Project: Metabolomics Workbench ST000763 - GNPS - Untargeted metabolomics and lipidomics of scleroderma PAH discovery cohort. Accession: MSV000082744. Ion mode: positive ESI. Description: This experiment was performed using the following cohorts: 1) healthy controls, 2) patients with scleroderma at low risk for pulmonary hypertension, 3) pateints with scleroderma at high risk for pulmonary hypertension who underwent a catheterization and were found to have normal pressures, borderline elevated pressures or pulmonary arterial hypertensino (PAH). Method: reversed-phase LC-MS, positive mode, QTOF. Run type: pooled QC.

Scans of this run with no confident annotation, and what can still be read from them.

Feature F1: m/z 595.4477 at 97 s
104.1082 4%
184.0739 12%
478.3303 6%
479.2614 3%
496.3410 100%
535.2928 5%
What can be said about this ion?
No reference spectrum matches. Formula candidates: C37H59N2O4+, score 0.15.

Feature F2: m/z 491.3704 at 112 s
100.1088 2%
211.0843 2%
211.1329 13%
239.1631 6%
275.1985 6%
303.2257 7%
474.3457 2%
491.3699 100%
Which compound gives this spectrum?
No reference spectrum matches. Formula: undetermined. Mass differences fit NH3 to 474.3457.

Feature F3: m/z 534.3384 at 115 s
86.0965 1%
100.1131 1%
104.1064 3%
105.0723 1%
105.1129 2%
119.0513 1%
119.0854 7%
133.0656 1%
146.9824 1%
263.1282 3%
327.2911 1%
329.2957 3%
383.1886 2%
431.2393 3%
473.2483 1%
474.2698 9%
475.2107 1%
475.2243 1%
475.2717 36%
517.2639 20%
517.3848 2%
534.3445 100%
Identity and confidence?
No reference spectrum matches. Formula: undetermined. Fragments with one fitting formula: 119.0854 C9H11+, 104.1064 C5H14NO+.

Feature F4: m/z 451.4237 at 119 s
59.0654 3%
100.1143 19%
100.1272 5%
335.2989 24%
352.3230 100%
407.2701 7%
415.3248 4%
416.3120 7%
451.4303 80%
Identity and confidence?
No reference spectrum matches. Formula candidates: C28H55N2O2+, score 0.09.

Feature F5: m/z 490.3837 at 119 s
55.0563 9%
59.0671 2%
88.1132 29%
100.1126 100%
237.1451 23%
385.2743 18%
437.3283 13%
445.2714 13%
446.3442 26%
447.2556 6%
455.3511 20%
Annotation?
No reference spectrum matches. Formula: undetermined. Fragments with one fitting formula: 100.1126 C6H14N+, 88.1132 C5H14N+.

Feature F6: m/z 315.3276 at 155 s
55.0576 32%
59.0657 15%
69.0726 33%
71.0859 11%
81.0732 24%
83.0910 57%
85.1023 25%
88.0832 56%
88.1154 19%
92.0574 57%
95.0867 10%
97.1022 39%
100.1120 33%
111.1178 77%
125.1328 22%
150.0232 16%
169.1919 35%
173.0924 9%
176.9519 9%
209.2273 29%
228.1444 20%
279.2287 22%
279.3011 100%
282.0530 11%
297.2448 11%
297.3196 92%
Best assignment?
Tentative composition C20H43O2+. This scan alone may not settle the call.

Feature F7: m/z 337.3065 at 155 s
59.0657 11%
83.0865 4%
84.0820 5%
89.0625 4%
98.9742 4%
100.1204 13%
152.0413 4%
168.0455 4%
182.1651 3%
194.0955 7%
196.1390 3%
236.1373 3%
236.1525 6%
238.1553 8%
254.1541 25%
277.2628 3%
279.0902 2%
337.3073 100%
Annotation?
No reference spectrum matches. Formula: undetermined. Fragments with one fitting formula: 84.0820 C5H10N+, 83.0865 C6H11+. Possible markers: 84.0820 (lysine or pipecolate immonium).

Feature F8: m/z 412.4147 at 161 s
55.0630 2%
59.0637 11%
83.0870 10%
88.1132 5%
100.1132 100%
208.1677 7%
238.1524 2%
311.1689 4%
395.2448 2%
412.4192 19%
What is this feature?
Ion C26H54NO2+, likely [M+H]+ of C26H53NO2; structure open. This scan alone may not settle the call.
Ranked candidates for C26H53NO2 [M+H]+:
- CCCCCCCCCCCCCCCCCCCC(=O)NCCCCCCO (in silico) (0.10)
- not listed (0.90)
Peak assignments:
- 88.1132: C5H14N+
- 100.1132: C6H14N+
- 412.4192: C26H54NO2+ (precursor)

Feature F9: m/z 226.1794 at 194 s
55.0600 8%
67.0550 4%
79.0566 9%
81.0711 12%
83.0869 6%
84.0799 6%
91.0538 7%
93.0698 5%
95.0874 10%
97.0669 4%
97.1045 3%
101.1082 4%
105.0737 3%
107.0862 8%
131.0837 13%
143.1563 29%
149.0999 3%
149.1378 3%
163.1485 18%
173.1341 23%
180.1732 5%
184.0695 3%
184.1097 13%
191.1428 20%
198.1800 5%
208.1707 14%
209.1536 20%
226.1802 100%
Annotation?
Ion formula C13H24NO2+; adduct and structure open.
Peak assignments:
- 67.0550: C5H7+ (loss of C8H17NO2)
- 81.0711: C6H9+ (loss of C7H15NO2)
- 83.0869: C6H11+ (loss of C7H13NO2)
- 91.0538: C7H7+ (loss of C6H17NO2)
- 93.0698: C7H9+ (loss of C6H15NO2)
- 107.0862: C8H11+ (loss of C5H13NO2)
- 163.1485: C12H19+ (loss of CH5NO2)
- 173.1341: C13H17+ (loss of 2 H2O + NH3)
- 191.1428: C13H19O+ (loss of H2O + NH3)
- 208.1707: C13H22NO+ (loss of H2O)
- 209.1536: C13H21O2+ (loss of NH3)
- 226.1802: C13H24NO2+ (precursor)

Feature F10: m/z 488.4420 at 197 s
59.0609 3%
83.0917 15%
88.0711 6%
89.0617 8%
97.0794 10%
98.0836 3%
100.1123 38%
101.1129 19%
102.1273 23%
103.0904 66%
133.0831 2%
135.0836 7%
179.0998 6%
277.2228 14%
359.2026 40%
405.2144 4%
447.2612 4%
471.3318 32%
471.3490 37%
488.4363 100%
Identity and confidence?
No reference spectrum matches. Formula: undetermined. Fragments with one fitting formula: 102.1273 C6H16N+, 100.1123 C6H14N+.

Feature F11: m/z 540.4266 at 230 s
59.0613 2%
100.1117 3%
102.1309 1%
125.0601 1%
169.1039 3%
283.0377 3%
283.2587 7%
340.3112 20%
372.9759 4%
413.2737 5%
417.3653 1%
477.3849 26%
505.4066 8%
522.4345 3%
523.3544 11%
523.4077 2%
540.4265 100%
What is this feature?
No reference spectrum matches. Formula: undetermined. Fragments with one fitting formula: 100.1117 C6H14N+, 59.0613 C2H7N2+.

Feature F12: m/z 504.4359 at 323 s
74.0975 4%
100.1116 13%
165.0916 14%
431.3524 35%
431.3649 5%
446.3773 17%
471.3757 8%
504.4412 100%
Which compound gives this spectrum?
A weak lead: Cer 30:1;O2, C30H59NO3, [M+Na]+. This ion alone may not settle the call.
Peak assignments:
- 74.0975: C4H12N+
- 100.1116: C6H14N+
- 165.0916: C10H13O2+
- 431.3524: C26H48NaO3+ (loss of C4H11N)
- 504.4412: C30H59NNaO3+ (precursor)

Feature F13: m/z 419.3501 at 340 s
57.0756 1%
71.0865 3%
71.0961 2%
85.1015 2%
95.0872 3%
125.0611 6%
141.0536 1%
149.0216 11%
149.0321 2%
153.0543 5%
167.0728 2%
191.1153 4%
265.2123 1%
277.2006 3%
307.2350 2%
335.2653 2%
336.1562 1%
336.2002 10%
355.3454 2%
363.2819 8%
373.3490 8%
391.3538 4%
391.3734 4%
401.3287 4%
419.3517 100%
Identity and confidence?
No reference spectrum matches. Formula: undetermined. Fragments with one fitting formula: 125.0611 C7H9O2+, 85.1015 C6H13+, 71.0865 C5H11+.

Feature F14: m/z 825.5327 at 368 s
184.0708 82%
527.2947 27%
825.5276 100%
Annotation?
A weak lead: PS 38:6, C44H74NO10P, [M+NH4]+. This scan alone may not settle the call.

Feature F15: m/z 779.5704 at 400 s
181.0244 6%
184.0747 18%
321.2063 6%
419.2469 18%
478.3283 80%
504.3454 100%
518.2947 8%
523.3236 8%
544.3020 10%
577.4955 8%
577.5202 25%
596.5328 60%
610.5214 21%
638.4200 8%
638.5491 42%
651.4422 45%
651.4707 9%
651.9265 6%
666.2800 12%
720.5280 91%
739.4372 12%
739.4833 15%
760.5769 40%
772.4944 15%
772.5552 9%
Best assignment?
Tentative composition C44H80N2O7P+. This ion alone may not settle the call.
Peak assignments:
- 181.0244: C7H5N2O4+
- 184.0747: C5H15NO4P+
- 321.2063: C19H29O4+
- 478.3283: C24H49NO6P+
- 504.3454: C26H51NO6P+
- 523.3236: C29H48O6P+
- 638.4200: C35H61NO7P+ (loss of C9H19N)
- 651.4422: C37H64O7P+ (loss of C7H16N2)

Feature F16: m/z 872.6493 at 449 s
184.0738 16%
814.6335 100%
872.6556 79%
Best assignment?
Ion formula C50H92NNaO7P+; adduct and structure open. This scan alone may not settle the call. Some main peaks are unassigned, so the spectrum may be mixed.

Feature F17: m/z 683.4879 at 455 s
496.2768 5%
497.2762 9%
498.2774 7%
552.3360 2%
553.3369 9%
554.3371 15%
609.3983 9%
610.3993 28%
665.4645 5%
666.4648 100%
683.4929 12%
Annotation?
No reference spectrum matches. Formula: undetermined. Mass differences fit NH3 to 666.4648.

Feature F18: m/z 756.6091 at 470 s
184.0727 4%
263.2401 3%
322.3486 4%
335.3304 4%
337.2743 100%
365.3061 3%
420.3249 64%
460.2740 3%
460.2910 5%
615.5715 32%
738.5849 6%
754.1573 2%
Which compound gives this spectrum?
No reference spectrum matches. Formula candidates: C47H82NO6+, score 0.17.

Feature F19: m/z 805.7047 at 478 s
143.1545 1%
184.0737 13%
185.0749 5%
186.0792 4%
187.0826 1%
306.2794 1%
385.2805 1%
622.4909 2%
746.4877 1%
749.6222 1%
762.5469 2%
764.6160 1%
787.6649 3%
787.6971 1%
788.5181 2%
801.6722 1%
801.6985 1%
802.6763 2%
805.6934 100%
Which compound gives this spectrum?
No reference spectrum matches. Formula: undetermined. Mass differences fit H2O to 787.6971. Fragments with one fitting formula: 143.1545 C8H19N2+.
